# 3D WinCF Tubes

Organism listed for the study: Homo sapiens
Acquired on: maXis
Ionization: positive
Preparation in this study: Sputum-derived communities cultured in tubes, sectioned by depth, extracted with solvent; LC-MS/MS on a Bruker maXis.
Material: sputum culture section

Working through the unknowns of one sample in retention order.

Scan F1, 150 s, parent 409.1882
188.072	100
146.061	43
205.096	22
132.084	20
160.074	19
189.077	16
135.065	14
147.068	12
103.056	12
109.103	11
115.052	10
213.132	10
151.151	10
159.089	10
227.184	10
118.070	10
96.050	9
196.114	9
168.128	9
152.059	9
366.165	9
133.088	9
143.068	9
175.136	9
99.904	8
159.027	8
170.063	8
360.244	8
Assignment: C22H25N4O4+; most likely C22H24N4O4 as [M+H]+. No structure assigned.

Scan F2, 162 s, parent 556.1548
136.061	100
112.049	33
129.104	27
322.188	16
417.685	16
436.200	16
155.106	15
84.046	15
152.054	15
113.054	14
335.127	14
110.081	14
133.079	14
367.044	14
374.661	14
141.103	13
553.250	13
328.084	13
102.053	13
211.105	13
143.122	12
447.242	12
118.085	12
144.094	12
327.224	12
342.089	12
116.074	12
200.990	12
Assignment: Tentative composition C20H27N7O10P+.
Candidates for C20H26N7O10P [M+H]+, with the chance of each: Cc1cn(C2CC(OP(=O)(O)OCC3OC(n4cnc5c(N)ncnc54)CC3O)C(CO)O2)c(=O)[nH]c1=O: 0.45; not listed: 0.55
Peak assignments: 152.054 C4H10NO5+; 141.103 C7H13N2O+; 112.049 C4H6N3O+

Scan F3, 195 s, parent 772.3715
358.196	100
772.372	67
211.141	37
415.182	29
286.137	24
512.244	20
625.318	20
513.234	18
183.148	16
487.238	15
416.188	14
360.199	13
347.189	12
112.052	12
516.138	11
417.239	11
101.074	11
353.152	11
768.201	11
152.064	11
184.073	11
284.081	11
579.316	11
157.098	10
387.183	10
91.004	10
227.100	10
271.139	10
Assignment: C33H54N7O14+; most likely C33H53N7O14 as [M+H]+. No structure assigned. Likely class: Polypeptides. A better scan would help confirm this.
Peak assignments: 772.372 C33H54N7O14+ (precursor); 211.141 C6H19N4O4+; 183.148 C10H19N2O+; 157.098 C7H13N2O2+

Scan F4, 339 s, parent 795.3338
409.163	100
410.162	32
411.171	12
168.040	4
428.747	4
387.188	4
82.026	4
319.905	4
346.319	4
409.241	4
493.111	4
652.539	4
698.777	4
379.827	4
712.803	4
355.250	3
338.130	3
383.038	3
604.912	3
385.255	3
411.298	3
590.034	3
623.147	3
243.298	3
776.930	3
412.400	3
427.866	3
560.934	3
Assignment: Tentative composition C44H52NaO12+. Another ion of the same compound would help confirm this.

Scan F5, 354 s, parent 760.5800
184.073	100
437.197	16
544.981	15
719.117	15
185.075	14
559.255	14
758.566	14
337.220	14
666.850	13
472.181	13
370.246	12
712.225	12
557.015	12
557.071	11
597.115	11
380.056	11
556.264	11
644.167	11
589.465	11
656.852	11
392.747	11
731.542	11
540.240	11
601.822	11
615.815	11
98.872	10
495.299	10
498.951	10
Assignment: The ion is C42H83NO8P+. A better scan would help confirm this. Some main peaks are unassigned, so the spectrum may be mixed.

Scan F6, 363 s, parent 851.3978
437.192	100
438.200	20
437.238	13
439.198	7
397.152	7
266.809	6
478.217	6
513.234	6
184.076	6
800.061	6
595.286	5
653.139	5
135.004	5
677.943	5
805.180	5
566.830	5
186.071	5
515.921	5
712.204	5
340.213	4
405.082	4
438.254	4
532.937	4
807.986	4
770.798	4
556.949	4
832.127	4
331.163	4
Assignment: Tentative composition C48H60NaO12+. A better scan would help confirm this.
Peak assignments: 439.198 C22H31O9+; 437.238 C20H37O10+; 405.082 C19H17O10+; 397.152 C28H22NaO+; 135.004 C5H4NaO3+

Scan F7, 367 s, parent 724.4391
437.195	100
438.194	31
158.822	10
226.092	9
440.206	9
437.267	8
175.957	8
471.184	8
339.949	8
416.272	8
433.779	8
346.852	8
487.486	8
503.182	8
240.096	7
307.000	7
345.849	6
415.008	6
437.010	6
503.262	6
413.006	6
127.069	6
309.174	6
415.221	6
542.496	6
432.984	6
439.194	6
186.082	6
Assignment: Candidate ion formulas, none certain: C35H67NO12P+ 0.12.

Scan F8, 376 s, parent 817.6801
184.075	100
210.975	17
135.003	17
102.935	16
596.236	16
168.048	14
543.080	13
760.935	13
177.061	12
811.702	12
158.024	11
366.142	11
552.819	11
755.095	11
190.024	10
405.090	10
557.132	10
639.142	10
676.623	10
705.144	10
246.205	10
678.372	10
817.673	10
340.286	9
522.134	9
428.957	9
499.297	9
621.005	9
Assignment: Tentative composition C46H94N2O7P+. A better scan would help confirm this.

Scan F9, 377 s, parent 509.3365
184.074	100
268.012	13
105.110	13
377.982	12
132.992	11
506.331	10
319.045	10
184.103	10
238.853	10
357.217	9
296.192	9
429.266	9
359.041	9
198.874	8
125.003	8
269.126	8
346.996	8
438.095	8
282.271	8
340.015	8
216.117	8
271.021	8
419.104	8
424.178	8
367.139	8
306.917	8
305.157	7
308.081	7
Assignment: Tentative composition C24H50N2O7P+. A better scan would help confirm this.
Candidates for C24H49N2O7P [M+H]+, with the chance of each: CCCCCCCCCCCCCCCC(=O)NC(COP(=O)([O-])OCC[N+](C)(C)C)C(=O)O: 0.24; not listed: 0.76
Peak assignments: 357.217 C14H34N2O6P+ (C10H16O lost)

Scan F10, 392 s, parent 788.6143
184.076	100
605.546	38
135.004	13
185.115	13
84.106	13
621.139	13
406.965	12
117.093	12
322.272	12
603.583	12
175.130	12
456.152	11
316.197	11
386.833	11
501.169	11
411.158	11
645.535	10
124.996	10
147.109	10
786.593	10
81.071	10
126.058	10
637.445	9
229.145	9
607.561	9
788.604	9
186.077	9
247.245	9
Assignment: C44H87NO8P+; most likely C44H86NO8P as [M+H]+. No structure assigned. Likely class: Glycerophospholipids.
Peak assignments: 645.535 C41H74O3P+ (C3H13NO5 lost); 605.546 C39H73O4+ (C5H14NO4P lost); 603.583 C37H80O3P+ (C7H7NO5 lost); 322.272 C20H36NO2+; 185.115 C10H17O3+

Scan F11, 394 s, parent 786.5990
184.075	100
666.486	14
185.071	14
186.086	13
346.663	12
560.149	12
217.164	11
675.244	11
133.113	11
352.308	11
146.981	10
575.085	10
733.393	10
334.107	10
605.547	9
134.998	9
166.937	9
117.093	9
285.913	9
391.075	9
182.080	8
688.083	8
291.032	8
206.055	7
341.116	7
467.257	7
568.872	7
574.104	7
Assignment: Tentative composition C44H85NO8P+. Likely class: Glycerophospholipids.
Peak assignments: 605.547 C39H73O4+ (C5H12NO4P lost); 206.055 C7H13NO4P+; 182.080 C9H12NO3+; 166.937 C2O7P+

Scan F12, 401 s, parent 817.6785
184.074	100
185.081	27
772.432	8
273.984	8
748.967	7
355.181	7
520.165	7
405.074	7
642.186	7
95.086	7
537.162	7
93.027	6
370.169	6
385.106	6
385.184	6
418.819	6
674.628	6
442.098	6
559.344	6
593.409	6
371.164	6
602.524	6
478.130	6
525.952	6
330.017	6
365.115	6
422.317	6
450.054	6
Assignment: A weak lead: PC O-38:2, C46H90NO7P, [M+NH4]+.
Peak assignments: 602.524 C35H73NO4P+; 185.081 C9H13O4+; 95.086 C7H11+

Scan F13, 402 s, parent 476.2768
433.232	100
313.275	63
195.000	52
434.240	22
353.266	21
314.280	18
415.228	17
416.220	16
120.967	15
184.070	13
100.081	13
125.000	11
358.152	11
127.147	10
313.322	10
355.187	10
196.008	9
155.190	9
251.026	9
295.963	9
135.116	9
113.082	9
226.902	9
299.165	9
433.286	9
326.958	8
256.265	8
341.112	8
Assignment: A weak lead: LPE 16:0, C21H44NO7P, [M+Na]+.
Peak assignments: 433.232 C19H39NaO7P+ (C2H5N lost); 355.187 C15H32O7P+ (C6H12NNa lost); 353.266 C19H38NaO4+ (C2H6NO3P lost); 313.275 C19H37O3+ (C2H7NNaO4P lost); 135.116 C10H15+; 127.147 C9H19+; 120.967 C2H2O4P+

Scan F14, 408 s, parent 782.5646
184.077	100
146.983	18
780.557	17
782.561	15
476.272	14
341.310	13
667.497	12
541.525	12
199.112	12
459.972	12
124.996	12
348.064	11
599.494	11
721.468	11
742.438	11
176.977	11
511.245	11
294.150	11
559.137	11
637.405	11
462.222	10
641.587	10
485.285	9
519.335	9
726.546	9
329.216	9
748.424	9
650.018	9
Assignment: A weak lead: PC 36:4, C44H80NO8P, [M+H]+.
Peak assignments: 726.546 C41H77NO7P+ (C3H4O lost); 641.587 C43H77O3+ (CH4NO5P lost); 476.272 C23H43NO7P+; 462.222 C21H37NO8P+; 294.150 C19H20NO2+; 199.112 C14H15O+; 146.983 C4H4O4P+

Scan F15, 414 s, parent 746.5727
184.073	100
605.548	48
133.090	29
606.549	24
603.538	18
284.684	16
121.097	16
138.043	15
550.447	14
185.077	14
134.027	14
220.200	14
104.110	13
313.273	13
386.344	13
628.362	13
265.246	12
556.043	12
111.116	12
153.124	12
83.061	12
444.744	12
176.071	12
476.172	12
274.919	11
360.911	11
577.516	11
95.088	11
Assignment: Tentative composition C41H81NO8P+.

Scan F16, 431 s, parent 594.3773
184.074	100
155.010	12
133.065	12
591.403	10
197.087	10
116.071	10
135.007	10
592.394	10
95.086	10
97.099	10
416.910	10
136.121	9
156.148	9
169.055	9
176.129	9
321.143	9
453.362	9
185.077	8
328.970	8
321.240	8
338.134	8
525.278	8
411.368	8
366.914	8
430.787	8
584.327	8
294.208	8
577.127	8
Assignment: Tentative composition C29H57NO9P+.
Peak assignments: 338.134 C13H25NO7P+; 321.240 C20H33O3+; 321.143 C14H26O6P+; 294.208 C17H28NO3+; 176.129 C8H18NO3+; 155.010 C3H8O5P+; 133.065 C9H9O+; 116.071 C5H10NO2+; 95.086 C7H11+

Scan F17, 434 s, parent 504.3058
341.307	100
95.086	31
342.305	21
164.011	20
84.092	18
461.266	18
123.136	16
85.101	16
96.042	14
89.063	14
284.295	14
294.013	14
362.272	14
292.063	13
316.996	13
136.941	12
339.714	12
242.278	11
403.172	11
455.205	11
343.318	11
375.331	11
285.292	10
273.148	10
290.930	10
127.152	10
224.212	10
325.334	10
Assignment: Tentative composition C23H48NNaO7P+. A better scan would help confirm this.

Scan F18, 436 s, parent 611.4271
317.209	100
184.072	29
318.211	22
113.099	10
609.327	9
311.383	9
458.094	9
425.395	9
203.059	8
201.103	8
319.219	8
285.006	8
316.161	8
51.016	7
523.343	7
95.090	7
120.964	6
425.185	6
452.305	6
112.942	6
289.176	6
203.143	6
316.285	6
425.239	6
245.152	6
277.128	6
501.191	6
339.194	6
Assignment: Tentative composition C36H60NaO6+. A better scan would help confirm this.
Peak assignments: 425.395 C27H53O3+ (C9H7NaO3 lost); 339.194 C20H28NaO3+; 289.176 C16H26NaO3+; 203.143 C14H19O+

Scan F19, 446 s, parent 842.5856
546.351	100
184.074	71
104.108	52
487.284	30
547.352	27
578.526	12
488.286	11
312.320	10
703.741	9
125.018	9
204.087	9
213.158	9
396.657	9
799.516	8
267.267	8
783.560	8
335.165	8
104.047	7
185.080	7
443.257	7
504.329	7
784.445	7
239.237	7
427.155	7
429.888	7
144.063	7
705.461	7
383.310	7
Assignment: Tentative composition C46H85NO10P+.
Peak assignments: 546.351 C28H53NO7P+; 335.165 C22H23O3+; 267.267 C18H35O+; 239.237 C16H31O+; 204.087 C8H14NO5+
